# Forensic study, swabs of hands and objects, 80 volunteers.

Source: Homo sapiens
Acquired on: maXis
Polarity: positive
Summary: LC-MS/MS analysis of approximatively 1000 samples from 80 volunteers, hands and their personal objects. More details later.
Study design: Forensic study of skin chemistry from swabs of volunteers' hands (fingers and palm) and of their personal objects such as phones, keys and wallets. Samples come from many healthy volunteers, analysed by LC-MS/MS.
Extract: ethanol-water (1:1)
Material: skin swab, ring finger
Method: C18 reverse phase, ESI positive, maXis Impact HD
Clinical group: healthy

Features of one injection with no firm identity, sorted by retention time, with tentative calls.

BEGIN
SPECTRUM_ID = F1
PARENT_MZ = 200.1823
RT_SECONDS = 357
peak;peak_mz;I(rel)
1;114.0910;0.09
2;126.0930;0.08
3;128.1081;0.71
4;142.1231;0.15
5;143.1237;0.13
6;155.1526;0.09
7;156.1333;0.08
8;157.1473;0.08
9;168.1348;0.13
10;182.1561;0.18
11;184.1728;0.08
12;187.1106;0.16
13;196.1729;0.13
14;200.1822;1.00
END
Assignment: Unknown.

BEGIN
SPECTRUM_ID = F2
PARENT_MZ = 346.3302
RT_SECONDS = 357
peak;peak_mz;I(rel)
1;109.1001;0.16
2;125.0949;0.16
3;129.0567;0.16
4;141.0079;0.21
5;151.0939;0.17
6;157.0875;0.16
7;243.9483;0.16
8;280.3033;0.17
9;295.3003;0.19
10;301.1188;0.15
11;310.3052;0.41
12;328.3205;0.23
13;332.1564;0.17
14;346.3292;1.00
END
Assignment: Ion formula probably C20H44NO3+. Some main peaks are unassigned, so the spectrum may be mixed.

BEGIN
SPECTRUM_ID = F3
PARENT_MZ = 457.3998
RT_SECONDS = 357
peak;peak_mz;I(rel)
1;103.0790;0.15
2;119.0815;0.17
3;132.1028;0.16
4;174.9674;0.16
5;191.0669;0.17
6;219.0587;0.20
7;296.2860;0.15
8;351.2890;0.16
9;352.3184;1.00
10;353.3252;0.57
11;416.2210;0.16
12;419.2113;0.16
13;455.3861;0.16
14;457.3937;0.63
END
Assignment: Ranked ion formulas (unconfirmed): C26H53N2O4+ (33% of fragment height).

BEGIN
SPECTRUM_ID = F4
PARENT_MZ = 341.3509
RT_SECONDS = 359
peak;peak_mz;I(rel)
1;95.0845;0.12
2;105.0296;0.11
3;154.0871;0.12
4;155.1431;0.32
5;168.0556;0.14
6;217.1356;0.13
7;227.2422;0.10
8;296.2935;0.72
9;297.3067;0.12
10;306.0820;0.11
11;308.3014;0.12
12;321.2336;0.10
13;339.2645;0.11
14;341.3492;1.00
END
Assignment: Ion formula C21H45N2O+; adduct and structure open. This scan alone may not settle the call.

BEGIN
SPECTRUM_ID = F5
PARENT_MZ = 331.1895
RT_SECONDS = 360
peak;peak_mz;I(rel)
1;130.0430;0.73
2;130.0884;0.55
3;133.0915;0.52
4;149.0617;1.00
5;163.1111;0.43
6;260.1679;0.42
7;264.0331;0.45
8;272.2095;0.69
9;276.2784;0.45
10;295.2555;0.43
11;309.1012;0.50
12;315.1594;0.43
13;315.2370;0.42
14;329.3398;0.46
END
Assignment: Ion formula probably C20H27O4+. Some main peaks are unassigned, so the spectrum may be mixed.

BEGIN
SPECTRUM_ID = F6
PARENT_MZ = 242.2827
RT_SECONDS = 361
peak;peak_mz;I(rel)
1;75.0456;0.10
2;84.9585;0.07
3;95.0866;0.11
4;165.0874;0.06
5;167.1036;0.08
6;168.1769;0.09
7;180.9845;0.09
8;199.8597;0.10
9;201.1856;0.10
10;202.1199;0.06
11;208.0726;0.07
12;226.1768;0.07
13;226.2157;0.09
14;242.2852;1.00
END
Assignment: Ion formula probably C16H36N+.

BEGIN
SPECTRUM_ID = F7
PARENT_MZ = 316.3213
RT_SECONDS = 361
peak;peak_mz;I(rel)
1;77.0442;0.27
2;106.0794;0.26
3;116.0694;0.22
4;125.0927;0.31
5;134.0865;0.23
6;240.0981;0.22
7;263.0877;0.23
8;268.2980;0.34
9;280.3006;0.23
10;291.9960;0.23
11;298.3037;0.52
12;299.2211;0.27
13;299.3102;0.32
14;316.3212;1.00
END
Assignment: Ion formula probably C19H42NO2+. This scan alone may not settle the call. Some main peaks are unassigned, so the spectrum may be mixed.

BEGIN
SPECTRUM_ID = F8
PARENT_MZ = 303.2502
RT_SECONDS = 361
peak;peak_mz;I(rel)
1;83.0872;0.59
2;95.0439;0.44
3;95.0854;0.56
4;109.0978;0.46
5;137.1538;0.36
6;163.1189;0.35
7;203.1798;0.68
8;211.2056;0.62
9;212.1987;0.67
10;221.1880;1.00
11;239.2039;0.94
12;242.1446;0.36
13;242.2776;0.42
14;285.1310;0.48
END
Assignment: Ion formula C17H35O4+; adduct and structure open. This scan alone may not settle the call. Some main peaks are unassigned, so the spectrum may be mixed.

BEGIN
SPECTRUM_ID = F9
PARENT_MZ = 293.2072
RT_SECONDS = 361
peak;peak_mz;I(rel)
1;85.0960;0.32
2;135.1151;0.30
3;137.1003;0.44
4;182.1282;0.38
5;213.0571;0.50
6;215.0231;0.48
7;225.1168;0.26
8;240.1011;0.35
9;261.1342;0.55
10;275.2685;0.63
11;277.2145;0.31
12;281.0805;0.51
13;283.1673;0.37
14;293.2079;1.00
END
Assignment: Ion formula probably C16H30NaO3+. This ion alone may not settle the call. Some main peaks are unassigned, so the spectrum may be mixed.

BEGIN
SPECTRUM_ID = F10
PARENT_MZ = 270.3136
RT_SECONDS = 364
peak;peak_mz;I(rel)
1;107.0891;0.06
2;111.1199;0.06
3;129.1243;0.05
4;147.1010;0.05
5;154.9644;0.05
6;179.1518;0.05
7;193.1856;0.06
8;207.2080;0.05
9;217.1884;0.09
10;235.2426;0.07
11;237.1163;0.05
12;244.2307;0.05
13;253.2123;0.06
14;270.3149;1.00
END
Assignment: Ion formula probably C18H40N+. This scan alone may not settle the call.

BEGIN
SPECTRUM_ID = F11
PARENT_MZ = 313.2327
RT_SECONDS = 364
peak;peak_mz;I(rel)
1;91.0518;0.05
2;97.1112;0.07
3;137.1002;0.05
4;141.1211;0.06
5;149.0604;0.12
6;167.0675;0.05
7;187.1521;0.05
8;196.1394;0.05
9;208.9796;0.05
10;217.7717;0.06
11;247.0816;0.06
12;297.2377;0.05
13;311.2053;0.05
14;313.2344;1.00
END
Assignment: Ion formula probably C16H34NaO4+. This ion alone may not settle the call.

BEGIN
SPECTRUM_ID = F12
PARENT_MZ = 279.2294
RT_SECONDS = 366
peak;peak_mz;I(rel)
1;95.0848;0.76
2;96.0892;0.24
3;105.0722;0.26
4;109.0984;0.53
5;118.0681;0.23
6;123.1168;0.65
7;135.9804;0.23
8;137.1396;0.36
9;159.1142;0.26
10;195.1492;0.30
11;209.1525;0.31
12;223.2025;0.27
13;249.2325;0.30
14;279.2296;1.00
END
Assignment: Ion formula C18H31O2+; adduct and structure open. This scan alone may not settle the call. Some main peaks are unassigned, so the spectrum may be mixed.

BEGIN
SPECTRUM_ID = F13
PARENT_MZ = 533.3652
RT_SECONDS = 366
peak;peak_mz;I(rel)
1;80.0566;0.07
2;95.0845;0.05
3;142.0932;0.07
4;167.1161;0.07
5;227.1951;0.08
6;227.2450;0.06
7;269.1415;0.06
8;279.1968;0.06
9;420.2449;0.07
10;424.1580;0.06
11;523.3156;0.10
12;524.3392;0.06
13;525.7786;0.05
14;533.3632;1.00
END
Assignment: Ion formula C26H54NaO9+; adduct and structure open. This ion alone may not settle the call.

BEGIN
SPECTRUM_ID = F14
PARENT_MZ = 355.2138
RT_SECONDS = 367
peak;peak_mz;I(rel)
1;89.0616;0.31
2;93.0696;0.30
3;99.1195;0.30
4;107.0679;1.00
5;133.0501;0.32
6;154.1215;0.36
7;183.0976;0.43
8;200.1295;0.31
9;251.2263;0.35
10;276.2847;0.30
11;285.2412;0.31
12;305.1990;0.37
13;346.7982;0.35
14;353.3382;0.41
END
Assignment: Ion formula probably C16H35O6S+. This scan alone may not settle the call. Some main peaks are unassigned, so the spectrum may be mixed.

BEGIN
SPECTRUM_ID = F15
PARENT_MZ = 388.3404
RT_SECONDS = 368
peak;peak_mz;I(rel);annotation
1;114.0919;0.04;C6H12NO+
2;115.0870;0.04;
3;132.1015;0.33;C6H14NO2+
4;133.1049;0.10;
5;134.1047;0.04;
6;150.1162;0.04;
7;175.1300;0.04;
8;176.1285;0.05;C8H18NO3+
9;283.2628;0.34;C18H35O2+ (C4H11NO2 lost)
10;284.2657;0.14;
11;292.2129;0.04;
12;297.2295;0.04;
13;381.0905;0.04;
14;388.3437;1.00;C22H46NO4+ precursor
END
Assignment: Ion formula probably C22H46NO4+. Likely class: Fatty Acyls. (p = 0.73)

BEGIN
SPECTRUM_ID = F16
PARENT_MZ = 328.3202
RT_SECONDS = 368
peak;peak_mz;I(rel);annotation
1;93.0711;0.05;
2;95.0853;0.06;C7H11+
3;157.0822;0.06;
4;221.1522;0.05;
5;222.0755;0.05;
6;234.2413;0.04;
7;239.2406;0.05;
8;267.3086;0.05;
9;280.2982;0.20;C19H38N+ (CH4O2 lost)
10;281.2920;0.09;
11;292.2987;0.15;C20H38N+ (2 H2O lost)
12;294.1769;0.04;
13;310.3085;1.00;C20H40NO+ (H2O lost)
14;311.3123;0.35;
END
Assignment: C20H42NO2+; most likely C20H41NO2 as [M+H]+. No structure assigned. (p = 0.84)

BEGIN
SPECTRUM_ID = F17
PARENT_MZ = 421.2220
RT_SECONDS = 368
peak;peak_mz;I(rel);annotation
1;227.2000;0.02;
2;322.3056;0.03;
3;341.2642;1.00;C18H38NaO4+ (SO3 lost)
4;341.3334;0.06;
5;342.2668;0.19;
6;343.2677;0.04;
7;421.2235;0.11;C18H38NaO7S+ precursor
END
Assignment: [M+Na]+ of C18H38O7S; a weak lead is 2-[2-(2-dodecoxyethoxy)ethoxy]ethyl hydrogen sulfate, CCCCCCCCCCCCOCCOCCOCCOS(=O)(=O)O or something close to it. This scan alone may not settle the call. (p = 0.65).
Candidates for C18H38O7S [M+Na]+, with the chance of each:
0.65 2-[2-(2-dodecoxyethoxy)ethoxy]ethyl hydrogen sulfate, CCCCCCCCCCCCOCCOCCOCCOS(=O)(=O)O
0.35 not listed

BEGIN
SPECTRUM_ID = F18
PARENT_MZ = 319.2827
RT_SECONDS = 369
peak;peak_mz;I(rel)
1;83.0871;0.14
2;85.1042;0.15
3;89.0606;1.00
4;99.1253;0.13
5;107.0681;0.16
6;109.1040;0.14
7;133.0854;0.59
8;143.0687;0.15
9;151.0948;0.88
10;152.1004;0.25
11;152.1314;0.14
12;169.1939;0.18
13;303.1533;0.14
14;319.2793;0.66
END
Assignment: Fragments with one fitting formula: 169.1939 C12H25+, 89.0606 C4H9O2+. Possible markers: 89.0606 (polyethylene glycol unit).

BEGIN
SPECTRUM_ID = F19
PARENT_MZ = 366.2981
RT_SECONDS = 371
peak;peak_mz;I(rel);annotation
1;88.0752;0.36;C4H10NO+
2;89.0597;0.08;
3;90.0680;0.09;
4;91.0517;0.09;
5;97.1326;0.08;
6;106.0855;1.00;C4H12NO2+
7;107.0853;0.13;C8H11+
8;121.1006;0.15;C9H13+
9;147.1153;0.08;C11H15+
10;322.3186;0.15;
11;327.2010;0.17;
12;345.1988;0.15;
13;348.2857;0.23;
14;366.2984;0.99;C22H40NO3+ precursor
END
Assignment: Probably FA 18:3 amide of diethanolamine, C22H39NO3, as [M+H]+. (p = 0.75)

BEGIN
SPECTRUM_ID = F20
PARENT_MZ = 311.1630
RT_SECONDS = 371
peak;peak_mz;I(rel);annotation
1;77.0371;0.06;
2;81.0665;0.07;
3;126.9760;0.06;
4;135.0435;1.00;C8H7O2+ (C12H16O lost)
5;136.0436;0.15;
6;137.0628;0.06;
7;161.0955;0.83;C11H13O+ (C9H10O2 lost)
8;195.1021;0.07;C11H15O3+ (C9H8 lost)
9;195.2187;0.06;
10;203.1014;0.08;
11;220.0830;0.06;
12;253.2120;0.06;
13;309.3281;0.10;
14;311.1610;0.31;C20H23O3+ precursor
END
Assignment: Tentatively Avobenzone, COc1ccc(C(=O)CC(=O)c2ccc(C(C)(C)C)cc2)cc1 (C20H22O3, [M+H]+). Likely class: Linear 1,3-diarylpropanoids. (p = 0.57).
Candidates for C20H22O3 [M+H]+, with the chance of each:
0.57 Avobenzone, COc1ccc(C(=O)CC(=O)c2ccc(C(C)(C)C)cc2)cc1
0.43 not listed

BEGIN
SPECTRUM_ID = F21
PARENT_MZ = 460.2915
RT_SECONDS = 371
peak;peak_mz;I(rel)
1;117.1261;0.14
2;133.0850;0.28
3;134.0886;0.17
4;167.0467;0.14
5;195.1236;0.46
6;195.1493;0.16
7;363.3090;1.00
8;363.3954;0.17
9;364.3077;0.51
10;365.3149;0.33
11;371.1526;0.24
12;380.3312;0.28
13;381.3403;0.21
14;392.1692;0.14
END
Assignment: Ion formula probably C20H46NO8S+. This scan alone may not settle the call.

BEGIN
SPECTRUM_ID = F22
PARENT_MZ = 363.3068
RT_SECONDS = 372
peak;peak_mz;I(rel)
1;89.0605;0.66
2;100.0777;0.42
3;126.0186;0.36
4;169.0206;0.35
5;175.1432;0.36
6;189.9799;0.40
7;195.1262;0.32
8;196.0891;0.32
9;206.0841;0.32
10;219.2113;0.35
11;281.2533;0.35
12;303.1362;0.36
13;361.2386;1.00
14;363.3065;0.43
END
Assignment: Ion formula probably C20H43O5+. This scan alone may not settle the call. Some main peaks are unassigned, so the spectrum may be mixed.

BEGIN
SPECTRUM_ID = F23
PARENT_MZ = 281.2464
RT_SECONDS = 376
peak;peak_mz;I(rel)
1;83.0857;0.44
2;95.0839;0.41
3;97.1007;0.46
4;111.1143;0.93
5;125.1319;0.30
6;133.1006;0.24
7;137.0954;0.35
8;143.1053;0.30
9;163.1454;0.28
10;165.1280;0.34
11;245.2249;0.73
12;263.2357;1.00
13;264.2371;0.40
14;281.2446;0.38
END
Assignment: Ion formula C18H33O2+; adduct and structure open.

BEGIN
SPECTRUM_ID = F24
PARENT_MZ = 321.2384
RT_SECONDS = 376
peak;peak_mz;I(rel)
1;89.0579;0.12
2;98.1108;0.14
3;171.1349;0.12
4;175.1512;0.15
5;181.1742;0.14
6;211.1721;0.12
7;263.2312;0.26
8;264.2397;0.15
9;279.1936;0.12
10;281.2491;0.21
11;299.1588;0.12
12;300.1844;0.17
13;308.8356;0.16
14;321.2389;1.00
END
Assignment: Ion formula probably C18H34NaO3+. This ion alone may not settle the call.

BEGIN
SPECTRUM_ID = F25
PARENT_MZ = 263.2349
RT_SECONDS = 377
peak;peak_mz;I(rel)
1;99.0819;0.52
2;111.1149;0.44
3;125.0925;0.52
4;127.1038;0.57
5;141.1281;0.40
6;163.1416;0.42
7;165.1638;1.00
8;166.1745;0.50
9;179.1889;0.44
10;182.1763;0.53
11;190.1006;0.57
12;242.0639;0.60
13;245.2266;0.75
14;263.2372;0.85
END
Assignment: Ion formula C18H31O+; adduct and structure open. This scan alone may not settle the call. Some main peaks are unassigned, so the spectrum may be mixed.

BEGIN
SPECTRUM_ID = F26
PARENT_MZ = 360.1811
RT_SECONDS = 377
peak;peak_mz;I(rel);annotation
1;105.0317;0.20;
2;106.0458;0.21;
3;107.0602;0.16;
4;128.1368;0.09;
5;163.0742;1.00;C10H11O2+ (C10H15NO3 lost)
6;164.0832;0.10;C10H12O2+•
7;235.1642;0.10;
8;298.2930;0.11;
9;302.0471;0.08;
10;313.1897;0.12;
11;319.1953;0.09;
12;331.2183;0.08;
13;340.2953;0.09;
14;342.2674;0.08;
END
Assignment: Ion formula C20H26NO5+; adduct and structure open. This scan alone may not settle the call. (p = 0.93)

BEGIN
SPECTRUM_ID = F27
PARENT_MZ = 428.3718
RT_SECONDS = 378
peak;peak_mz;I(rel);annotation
1;97.1000;0.04;
2;123.1177;0.02;
3;147.0744;0.02;
4;172.9418;0.02;
5;215.1481;0.03;
6;224.1362;0.02;
7;249.1354;0.02;
8;273.1711;0.02;
9;307.9767;0.02;
10;309.2776;1.00;C20H37O2+ (C5H13NO2 lost)
11;310.2806;0.23;
12;311.2817;0.05;
13;318.8685;0.02;
14;428.3726;0.75;C25H50NO4+ precursor
END
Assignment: C25H50NO4+; most likely C25H50NO4 as [M]+. No structure assigned. This scan alone may not settle the call. (p = 0.78).
Candidates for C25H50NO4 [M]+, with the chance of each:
0.34 CCCCCCCCC=CCCCCCCCC(=O)OCC[N+](C)(CCO)CCO
0.66 not listed

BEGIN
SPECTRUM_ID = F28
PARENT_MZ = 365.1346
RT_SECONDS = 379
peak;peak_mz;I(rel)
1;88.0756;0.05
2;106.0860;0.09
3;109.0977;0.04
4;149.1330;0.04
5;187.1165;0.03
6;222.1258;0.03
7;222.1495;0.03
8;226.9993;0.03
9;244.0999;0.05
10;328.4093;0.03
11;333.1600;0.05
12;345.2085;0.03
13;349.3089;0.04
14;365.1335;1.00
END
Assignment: Ion formula C20H22NaO5+; adduct and structure open. This ion alone may not settle the call.

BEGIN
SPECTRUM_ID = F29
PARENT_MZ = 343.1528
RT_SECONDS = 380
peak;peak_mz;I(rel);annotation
1;95.0864;0.08;C7H11+
2;105.0345;0.26;
3;106.0321;0.06;
4;123.1149;0.08;
5;163.0744;1.00;C10H11O2+ (C10H12O3 lost)
6;179.1808;0.06;
7;185.0259;0.06;
8;195.0409;0.06;
9;283.2704;0.08;
10;287.2389;0.06;
11;317.1525;0.07;
12;319.0813;0.07;
13;323.2579;0.06;
14;327.1964;0.07;
END
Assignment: Tentatively Di(propylene glycol) dibenzoate, CC(COCC(C)OC(=O)c1ccccc1)OC(=O)c1ccccc1 (C20H22O5, [M+H]+). Likely class: Benzene and substituted derivatives. (p = 0.52).
Candidates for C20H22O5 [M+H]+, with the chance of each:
0.52 Di(propylene glycol) dibenzoate, CC(COCC(C)OC(=O)c1ccccc1)OC(=O)c1ccccc1
0.08 2-(2-benzoyloxypropoxy)propyl benzoate, CC(COC(=O)c1ccccc1)OCC(C)OC(=O)c1ccccc1
0.06 3-(3-benzoyloxypropoxy)propyl benzoate, O=C(OCCCOCCCOC(=O)c1ccccc1)c1ccccc1
0.34 not listed
